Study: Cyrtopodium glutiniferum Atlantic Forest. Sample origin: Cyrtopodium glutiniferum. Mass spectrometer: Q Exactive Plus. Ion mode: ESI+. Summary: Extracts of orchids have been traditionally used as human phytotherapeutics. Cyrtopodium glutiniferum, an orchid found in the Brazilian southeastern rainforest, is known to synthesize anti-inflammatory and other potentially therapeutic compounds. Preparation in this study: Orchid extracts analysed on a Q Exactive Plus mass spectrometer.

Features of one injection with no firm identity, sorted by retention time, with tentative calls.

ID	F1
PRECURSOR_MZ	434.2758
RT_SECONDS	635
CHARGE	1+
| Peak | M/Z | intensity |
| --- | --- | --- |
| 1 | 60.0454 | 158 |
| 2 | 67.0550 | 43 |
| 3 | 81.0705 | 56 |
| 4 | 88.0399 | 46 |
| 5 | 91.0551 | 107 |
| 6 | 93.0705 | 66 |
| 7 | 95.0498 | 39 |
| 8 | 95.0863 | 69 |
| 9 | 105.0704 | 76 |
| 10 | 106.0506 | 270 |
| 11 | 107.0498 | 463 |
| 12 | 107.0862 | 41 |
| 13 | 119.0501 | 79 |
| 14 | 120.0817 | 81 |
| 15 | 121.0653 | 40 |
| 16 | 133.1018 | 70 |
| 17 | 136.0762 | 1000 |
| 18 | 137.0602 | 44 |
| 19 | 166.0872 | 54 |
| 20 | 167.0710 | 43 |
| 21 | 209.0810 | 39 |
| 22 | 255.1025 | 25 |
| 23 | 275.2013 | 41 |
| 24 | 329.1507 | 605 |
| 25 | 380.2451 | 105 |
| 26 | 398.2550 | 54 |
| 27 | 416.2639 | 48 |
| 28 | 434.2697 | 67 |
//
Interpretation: Ion C21H40NO8+, likely [M+H]+ of C21H39NO8; structure open.
Peak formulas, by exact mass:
  60.0454 C2H6NO+
  67.0550 C5H7+
  81.0705 C6H9+
  88.0399 C3H6NO2+
  91.0551 C7H7+
  93.0705 C7H9+
  95.0863 C7H11+
  105.0704 C8H9+
  106.0506 C3H8NO3+
  107.0498 C7H7O+
  107.0862 C8H11+
  119.0501 C8H7O+
  120.0817 C8H10N+
  121.0653 C8H9O+
  133.1018 C10H13+
  136.0762 C8H10NO+
  137.0602 C8H9O2+
  166.0872 C9H12NO2+
  167.0710 C9H11O3+
  275.2013 C18H27O2+
  380.2451 C21H34NO5+
  398.2550 C21H36NO6+

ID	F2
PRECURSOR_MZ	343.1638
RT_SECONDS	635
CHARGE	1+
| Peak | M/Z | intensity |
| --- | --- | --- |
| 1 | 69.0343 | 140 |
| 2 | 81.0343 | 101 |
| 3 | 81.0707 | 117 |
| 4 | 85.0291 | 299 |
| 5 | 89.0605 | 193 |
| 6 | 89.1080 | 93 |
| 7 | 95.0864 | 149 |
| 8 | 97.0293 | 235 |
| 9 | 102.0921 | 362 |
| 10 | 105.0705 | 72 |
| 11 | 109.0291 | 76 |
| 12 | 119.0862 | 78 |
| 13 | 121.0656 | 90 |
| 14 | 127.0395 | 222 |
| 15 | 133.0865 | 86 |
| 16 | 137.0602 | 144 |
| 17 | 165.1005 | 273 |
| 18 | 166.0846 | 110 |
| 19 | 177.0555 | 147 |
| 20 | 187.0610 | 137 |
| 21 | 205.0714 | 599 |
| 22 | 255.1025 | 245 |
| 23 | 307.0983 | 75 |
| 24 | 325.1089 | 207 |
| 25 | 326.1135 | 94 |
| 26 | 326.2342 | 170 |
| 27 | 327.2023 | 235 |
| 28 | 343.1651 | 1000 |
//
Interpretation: By mass alone: 133.0865 C6H13O3+, 127.0395 C6H7O3+, 121.0656 C8H9O+, 119.0862 C9H11+, 109.0291 C6H5O2+, 105.0705 C8H9+, 102.0921 C5H12NO+, 97.0293 C5H5O2+, 95.0864 C7H11+, 89.1080 C4H13N2+, 89.0605 C4H9O2+, 85.0291 C4H5O2+, 81.0707 C6H9+, 81.0343 C5H5O+, 69.0343 C4H5O+. Possible markers: 89.0605 (polyethylene glycol unit).

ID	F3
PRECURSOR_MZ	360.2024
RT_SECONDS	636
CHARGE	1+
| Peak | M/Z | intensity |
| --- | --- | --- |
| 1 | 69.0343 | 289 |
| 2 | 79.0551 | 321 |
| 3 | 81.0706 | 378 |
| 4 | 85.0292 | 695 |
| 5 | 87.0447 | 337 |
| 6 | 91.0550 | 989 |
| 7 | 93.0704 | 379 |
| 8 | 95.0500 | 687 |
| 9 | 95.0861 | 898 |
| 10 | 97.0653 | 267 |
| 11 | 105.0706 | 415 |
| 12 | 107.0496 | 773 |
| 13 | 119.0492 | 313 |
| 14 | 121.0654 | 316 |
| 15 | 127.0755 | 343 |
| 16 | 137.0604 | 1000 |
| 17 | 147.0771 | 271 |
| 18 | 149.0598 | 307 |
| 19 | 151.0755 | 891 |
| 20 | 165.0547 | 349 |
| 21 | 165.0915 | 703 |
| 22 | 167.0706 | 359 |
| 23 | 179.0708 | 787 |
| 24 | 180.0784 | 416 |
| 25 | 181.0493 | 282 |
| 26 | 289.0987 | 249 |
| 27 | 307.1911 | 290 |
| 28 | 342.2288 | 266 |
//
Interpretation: Tentative composition C17H30NO7+.
Peak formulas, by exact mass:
  69.0343 C4H5O+
  79.0551 C6H7+
  81.0706 C6H9+
  85.0292 C4H5O2+
  87.0447 C4H7O2+
  91.0550 C7H7+
  93.0704 C7H9+
  95.0500 C6H7O+
  95.0861 C7H11+
  97.0653 C6H9O+
  105.0706 C8H9+
  107.0496 C7H7O+
  119.0492 C8H7O+
  121.0654 C8H9O+
  127.0755 C7H11O2+
  137.0604 C8H9O2+
  149.0598 C9H9O2+
  151.0755 C9H11O2+
  165.0547 C9H9O3+
  165.0915 C10H13O2+
  167.0706 C9H11O3+
  179.0708 C10H11O3+
  180.0784 C10H12O3+•
Possible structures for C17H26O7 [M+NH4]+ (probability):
  0.14 COCc1ccccc1OC1OC(CO)C(OC)C(OC)C1OC
  0.86 not listed

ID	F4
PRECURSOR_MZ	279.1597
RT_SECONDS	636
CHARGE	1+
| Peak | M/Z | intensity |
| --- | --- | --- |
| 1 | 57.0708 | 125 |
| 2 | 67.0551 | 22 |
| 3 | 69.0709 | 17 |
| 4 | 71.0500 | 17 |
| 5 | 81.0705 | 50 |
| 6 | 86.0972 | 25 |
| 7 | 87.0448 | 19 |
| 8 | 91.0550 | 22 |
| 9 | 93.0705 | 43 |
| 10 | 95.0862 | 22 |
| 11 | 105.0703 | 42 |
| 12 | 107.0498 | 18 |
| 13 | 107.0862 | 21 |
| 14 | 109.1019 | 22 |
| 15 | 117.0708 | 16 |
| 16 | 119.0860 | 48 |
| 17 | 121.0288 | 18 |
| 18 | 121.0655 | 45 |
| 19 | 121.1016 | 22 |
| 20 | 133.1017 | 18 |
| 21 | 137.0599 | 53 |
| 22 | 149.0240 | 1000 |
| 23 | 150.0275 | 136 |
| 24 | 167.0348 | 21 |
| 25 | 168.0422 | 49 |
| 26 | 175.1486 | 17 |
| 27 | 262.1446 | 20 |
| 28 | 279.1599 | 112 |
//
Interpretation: Ion C16H23O4+, likely [M+H]+ of C16H22O4; structure open. Likely class: Benzene and substituted derivatives.
Peak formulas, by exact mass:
  57.0708 C4H9+
  81.0705 C6H9+
  93.0705 C7H9+
  105.0703 C8H9+
  119.0860 C9H11+
  121.0655 C8H9O+
  137.0599 C8H9O2+
  149.0240 C8H5O3+
  279.1599 C16H23O4+ (precursor)
Possible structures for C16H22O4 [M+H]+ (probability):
  0.30 Dibutyl phthalate, CCCCOC(=O)c1ccccc1C(=O)OCCCC
  0.09 Diisobutyl phthalate, CC(C)COC(=O)c1ccccc1C(=O)OCC(C)C
  0.61 not listed

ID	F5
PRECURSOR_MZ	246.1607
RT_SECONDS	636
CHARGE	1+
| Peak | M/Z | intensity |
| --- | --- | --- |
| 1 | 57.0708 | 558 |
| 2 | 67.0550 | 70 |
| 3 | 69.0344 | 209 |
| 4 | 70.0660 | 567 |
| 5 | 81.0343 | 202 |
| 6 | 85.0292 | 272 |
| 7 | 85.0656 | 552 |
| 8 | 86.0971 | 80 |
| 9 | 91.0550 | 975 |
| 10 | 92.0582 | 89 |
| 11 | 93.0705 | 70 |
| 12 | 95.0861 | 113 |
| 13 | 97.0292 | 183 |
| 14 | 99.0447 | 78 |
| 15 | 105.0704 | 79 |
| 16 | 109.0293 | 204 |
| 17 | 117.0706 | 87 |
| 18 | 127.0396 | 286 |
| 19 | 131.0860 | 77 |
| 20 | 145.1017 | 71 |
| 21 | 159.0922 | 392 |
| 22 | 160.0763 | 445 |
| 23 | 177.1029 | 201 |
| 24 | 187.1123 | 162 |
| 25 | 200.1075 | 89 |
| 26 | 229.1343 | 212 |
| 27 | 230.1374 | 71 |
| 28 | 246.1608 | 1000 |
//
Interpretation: Precursor loses NH3 to 229.1343. By mass alone: 160.0763 C10H10NO+, 159.0922 C10H11N2+, 145.1017 C11H13+, 131.0860 C10H11+, 117.0706 C9H9+, 105.0704 C8H9+, 95.0861 C7H11+, 93.0705 C7H9+, 91.0550 C7H7+, 86.0971 C5H12N+, 85.0656 C5H9O+, 81.0343 C5H5O+, 67.0550 C5H7+. Possible markers: 159.0922 (tryptophan immonium), 91.0550 (benzyl or tropylium).

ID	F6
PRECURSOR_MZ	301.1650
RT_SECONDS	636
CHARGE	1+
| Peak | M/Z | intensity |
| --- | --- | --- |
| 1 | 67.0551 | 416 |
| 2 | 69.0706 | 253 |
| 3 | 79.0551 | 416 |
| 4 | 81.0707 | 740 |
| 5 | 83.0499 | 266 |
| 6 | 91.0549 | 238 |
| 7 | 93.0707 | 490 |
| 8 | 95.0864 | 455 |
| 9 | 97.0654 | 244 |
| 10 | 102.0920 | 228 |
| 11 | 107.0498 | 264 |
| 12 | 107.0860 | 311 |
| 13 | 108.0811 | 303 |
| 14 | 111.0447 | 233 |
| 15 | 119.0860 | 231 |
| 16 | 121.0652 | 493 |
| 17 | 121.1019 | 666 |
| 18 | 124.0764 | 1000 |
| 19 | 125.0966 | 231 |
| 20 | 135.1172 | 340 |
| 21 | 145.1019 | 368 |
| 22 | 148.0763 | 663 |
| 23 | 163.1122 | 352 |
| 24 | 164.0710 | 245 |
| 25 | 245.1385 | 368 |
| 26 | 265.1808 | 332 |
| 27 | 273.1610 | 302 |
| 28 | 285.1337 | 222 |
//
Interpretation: Precursor loses C6H12O6 to 121.1019. By mass alone: 163.1122 C11H15O+, 135.1172 C10H15+, 125.0966 C8H13O+, 124.0764 C7H10NO+, 121.1019 C9H13+, 121.0652 C8H9O+, 119.0860 C9H11+, 111.0447 C6H7O2+, 108.0811 C7H10N+, 107.0860 C8H11+, 107.0498 C7H7O+, 102.0920 C5H12NO+, 97.0654 C6H9O+, 95.0864 C7H11+, 93.0707 C7H9+, 91.0549 C7H7+, 83.0499 C5H7O+, 81.0707 C6H9+, 79.0551 C6H7+, 69.0706 C5H9+. Possible markers: 91.0549 (benzyl or tropylium).

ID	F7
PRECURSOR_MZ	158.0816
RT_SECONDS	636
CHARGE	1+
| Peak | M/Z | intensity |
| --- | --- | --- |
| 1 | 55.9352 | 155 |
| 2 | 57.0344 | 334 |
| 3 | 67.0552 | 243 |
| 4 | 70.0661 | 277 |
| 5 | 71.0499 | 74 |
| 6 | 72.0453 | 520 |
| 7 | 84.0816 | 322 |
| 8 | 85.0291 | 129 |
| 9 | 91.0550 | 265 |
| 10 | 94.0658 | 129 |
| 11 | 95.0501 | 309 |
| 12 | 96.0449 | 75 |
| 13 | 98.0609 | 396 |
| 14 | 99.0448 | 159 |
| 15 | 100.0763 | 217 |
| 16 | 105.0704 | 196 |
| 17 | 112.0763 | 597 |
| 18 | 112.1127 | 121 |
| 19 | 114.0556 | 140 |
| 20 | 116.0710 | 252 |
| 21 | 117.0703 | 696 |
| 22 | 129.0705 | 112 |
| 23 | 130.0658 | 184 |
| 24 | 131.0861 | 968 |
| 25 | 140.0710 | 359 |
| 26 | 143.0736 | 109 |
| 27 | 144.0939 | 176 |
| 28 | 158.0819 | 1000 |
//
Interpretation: Ion C7H12NO3+, likely [M+H]+ of C7H11NO3; structure open.
Peak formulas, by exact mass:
  57.0344 C3H5O+
  67.0552 C5H7+
  70.0661 C4H8N+
  71.0499 C4H7O+
  72.0453 C3H6NO+
  84.0816 C5H10N+
  85.0291 C4H5O2+
  94.0658 C6H8N+
  95.0501 C6H7O+
  96.0449 C5H6NO+
  98.0609 C5H8NO+
  99.0448 C5H7O2+
  100.0763 C5H10NO+
  112.0763 C6H10NO+
  114.0556 C5H8NO2+
  116.0710 C5H10NO2+
  140.0710 C7H10NO2+
  158.0819 C7H12NO3+ (precursor)

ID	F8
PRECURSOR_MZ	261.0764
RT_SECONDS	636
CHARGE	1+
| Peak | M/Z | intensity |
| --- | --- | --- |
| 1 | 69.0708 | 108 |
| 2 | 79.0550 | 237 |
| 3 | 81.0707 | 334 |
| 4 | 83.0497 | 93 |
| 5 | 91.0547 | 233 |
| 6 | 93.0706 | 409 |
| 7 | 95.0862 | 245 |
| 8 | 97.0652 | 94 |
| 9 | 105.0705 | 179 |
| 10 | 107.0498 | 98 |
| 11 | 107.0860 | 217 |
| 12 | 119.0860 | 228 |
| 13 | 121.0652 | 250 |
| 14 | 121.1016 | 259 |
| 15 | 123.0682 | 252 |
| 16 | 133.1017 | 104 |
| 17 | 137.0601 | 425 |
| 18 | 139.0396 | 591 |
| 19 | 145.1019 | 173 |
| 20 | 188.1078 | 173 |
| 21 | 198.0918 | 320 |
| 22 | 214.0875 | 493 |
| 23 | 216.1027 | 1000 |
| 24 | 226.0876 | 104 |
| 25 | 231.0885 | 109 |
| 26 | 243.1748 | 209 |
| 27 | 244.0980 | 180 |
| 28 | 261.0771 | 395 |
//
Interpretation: Tentative composition C14H13O5+. Another ion of the same compound would help confirm this.

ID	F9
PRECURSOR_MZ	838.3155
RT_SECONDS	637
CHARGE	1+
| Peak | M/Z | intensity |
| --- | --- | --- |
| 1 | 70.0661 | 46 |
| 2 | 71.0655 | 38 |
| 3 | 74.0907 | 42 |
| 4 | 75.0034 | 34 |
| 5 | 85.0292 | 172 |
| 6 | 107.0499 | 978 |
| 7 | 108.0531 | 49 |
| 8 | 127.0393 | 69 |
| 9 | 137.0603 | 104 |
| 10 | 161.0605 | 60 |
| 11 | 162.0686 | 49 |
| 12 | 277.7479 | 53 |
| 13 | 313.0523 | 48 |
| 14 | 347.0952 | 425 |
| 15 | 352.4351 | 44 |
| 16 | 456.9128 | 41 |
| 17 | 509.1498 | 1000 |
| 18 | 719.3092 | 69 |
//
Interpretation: By mass alone: 127.0393 C6H7O3+, 107.0499 C7H7O+, 85.0292 C4H5O2+.

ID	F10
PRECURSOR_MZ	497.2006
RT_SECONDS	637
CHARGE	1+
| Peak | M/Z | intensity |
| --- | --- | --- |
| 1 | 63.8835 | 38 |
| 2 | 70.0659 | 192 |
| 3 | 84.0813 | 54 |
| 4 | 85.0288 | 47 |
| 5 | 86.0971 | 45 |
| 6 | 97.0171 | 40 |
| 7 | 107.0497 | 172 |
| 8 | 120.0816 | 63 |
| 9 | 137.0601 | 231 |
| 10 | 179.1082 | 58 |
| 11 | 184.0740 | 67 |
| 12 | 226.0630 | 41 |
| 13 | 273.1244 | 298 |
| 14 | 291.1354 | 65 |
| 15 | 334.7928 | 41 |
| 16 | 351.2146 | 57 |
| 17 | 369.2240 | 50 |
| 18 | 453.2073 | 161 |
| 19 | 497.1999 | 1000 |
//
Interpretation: By mass alone: 120.0816 C8H10N+, 107.0497 C7H7O+, 86.0971 C5H12N+, 85.0288 C4H5O2+, 84.0813 C5H10N+, 70.0659 C4H8N+. Possible markers: 120.0816 (phenylalanine immonium), 84.0813 (lysine or pipecolate immonium), 70.0659 (proline immonium).

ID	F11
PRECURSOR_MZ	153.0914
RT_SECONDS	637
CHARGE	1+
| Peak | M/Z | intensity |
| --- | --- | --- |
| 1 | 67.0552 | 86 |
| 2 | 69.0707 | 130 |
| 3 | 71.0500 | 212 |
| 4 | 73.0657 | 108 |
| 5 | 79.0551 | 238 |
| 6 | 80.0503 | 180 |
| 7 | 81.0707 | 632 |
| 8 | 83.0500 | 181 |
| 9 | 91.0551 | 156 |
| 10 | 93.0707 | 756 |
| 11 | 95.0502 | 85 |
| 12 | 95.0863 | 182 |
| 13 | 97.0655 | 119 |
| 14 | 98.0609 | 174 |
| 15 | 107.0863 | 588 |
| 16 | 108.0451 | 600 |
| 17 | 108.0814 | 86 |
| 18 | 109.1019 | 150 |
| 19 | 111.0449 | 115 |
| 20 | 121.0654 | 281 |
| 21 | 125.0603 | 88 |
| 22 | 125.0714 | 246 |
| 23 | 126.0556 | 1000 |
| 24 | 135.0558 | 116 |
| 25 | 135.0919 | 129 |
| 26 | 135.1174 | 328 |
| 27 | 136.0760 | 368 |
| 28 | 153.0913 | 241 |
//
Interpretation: Ion C9H13O2+, likely [M+H]+ of C9H12O2; structure open.
Peak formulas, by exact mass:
  67.0552 C5H7+
  69.0707 C5H9+
  71.0500 C4H7O+
  73.0657 C4H9O+
  79.0551 C6H7+
  81.0707 C6H9+
  83.0500 C5H7O+
  91.0551 C7H7+
  93.0707 C7H9+
  95.0502 C6H7O+
  95.0863 C7H11+
  97.0655 C6H9O+
  107.0863 C8H11+
  109.1019 C8H13+
  111.0449 C6H7O2+
  121.0654 C8H9O+
  125.0603 C7H9O2+
  153.0913 C9H13O2+ (precursor)

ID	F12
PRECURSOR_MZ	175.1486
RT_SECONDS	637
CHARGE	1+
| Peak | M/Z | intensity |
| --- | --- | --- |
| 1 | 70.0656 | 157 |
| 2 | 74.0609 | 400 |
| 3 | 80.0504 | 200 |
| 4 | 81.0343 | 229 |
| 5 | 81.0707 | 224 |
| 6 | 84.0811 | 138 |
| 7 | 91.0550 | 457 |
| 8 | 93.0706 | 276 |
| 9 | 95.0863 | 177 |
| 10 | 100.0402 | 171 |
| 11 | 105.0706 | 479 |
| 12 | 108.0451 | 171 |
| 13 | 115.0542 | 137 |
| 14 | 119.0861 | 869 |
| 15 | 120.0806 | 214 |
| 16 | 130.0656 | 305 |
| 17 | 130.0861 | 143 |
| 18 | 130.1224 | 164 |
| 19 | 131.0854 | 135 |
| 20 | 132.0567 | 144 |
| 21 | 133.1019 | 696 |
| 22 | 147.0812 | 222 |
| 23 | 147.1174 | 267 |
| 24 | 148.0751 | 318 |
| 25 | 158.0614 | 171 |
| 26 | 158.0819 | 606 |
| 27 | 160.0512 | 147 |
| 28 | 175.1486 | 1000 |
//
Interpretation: Precursor loses C2H4 to 147.1174, C3H6 to 133.1019, C4H8 to 119.0861. By mass alone: 147.1174 C11H15+, 133.1019 C10H13+, 119.0861 C9H11+, 105.0706 C8H9+, 95.0863 C7H11+, 93.0706 C7H9+, 91.0550 C7H7+, 81.0707 C6H9+. Possible markers: 91.0550 (benzyl or tropylium).

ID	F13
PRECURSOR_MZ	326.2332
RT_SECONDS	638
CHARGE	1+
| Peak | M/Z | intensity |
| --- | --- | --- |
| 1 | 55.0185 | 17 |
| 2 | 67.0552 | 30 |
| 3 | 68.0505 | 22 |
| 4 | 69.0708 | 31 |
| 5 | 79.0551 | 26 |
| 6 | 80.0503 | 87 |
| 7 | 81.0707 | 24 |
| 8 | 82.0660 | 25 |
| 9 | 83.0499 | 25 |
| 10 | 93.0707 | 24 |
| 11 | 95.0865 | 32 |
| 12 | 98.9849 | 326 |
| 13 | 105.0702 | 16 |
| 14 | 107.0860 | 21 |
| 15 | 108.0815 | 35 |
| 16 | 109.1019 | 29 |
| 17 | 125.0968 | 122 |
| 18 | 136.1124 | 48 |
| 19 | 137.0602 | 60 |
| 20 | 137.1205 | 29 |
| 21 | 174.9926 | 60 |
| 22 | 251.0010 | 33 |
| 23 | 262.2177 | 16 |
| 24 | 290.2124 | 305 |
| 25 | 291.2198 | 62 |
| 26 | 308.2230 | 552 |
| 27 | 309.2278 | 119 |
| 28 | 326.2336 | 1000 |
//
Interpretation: Ion C18H32NO4+, likely [M+H]+ of C18H31NO4; structure open.
Peak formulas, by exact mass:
  67.0552 C5H7+
  68.0505 C4H6N+
  69.0708 C5H9+
  79.0551 C6H7+
  80.0503 C5H6N+
  81.0707 C6H9+
  82.0660 C5H8N+
  83.0499 C5H7O+
  93.0707 C7H9+
  95.0865 C7H11+
  108.0815 C7H10N+
  109.1019 C8H13+
  125.0968 C8H13O+
  136.1124 C9H14N+
  137.0602 C8H9O2+
  290.2124 C18H28NO2+
  291.2198 C18H29NO2+•
  308.2230 C18H30NO3+
  326.2336 C18H32NO4+ (precursor)
Possible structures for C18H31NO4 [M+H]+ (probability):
  0.09 8-[3-(7-carboxyheptyl)-1H-azirin-2-yl]octanoic acid, O=C(O)CCCCCCCC1=C(CCCCCCCC(=O)O)N1
  0.04 10-Nitrolinoleic acid, CCCCCC=CCC(=CCCCCCCCC(=O)O)[N+](=O)[O-]
  0.87 not listed

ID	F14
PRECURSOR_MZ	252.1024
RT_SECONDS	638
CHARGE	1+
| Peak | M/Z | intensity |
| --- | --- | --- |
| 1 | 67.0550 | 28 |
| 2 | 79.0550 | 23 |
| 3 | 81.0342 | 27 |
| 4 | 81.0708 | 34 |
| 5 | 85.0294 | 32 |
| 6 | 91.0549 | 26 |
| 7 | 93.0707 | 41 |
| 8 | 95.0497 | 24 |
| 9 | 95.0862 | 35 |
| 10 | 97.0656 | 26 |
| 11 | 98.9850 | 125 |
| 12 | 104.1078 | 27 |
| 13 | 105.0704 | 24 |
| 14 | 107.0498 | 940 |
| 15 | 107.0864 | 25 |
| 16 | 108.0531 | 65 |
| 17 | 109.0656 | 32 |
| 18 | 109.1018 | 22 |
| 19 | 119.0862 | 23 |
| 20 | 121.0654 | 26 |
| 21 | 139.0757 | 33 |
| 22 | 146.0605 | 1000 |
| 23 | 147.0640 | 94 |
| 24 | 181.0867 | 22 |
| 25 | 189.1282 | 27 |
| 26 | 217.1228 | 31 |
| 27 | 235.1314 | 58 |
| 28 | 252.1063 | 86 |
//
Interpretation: Ion C16H14NO2+, likely [M+H]+ of C16H13NO2; structure open.
Peak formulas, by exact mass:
  93.0707 C7H9+
  107.0498 C7H7O+
  146.0605 C9H8NO+
Possible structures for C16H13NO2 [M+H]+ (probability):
  0.10 1-[(4-hydroxyphenyl)methyl]indole-3-carbaldehyde, O=Cc1cn(Cc2ccc(O)cc2)c2ccccc12
  0.90 not listed

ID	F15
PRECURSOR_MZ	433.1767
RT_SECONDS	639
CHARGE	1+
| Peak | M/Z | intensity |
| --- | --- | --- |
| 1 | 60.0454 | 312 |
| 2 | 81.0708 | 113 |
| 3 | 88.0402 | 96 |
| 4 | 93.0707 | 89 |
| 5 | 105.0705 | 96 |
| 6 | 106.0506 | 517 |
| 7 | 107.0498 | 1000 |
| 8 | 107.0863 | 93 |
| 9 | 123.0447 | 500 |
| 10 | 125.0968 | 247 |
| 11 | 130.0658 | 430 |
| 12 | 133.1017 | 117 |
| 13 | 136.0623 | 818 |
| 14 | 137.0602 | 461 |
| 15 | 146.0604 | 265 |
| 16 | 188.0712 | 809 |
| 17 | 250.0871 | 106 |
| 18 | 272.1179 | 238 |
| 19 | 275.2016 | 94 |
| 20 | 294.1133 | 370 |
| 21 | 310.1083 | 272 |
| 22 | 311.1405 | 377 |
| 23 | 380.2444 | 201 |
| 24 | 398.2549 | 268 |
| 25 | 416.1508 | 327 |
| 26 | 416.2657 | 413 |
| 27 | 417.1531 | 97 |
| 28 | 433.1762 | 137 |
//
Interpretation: Ion C25H25N2O5+, likely [M+H]+ of C25H24N2O5; structure open.
Peak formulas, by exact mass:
  60.0454 C2H6NO+
  81.0708 C6H9+
  88.0402 C3H6NO2+
  93.0707 C7H9+
  105.0705 C8H9+
  106.0506 C3H8NO3+
  107.0498 C7H7O+
  107.0863 C8H11+
  123.0447 C7H7O2+
  125.0968 C8H13O+
  130.0658 C9H8N+
  133.1017 C10H13+
  137.0602 C8H9O2+
  146.0604 C9H8NO+
  188.0712 C11H10NO2+
  250.0871 C16H12NO2+
  272.1179 C15H16N2O3+•
  294.1133 C18H16NO3+
  310.1083 C18H16NO4+
  311.1405 C18H19N2O3+
  416.1508 C25H22NO5+
  433.1762 C25H25N2O5+ (precursor)
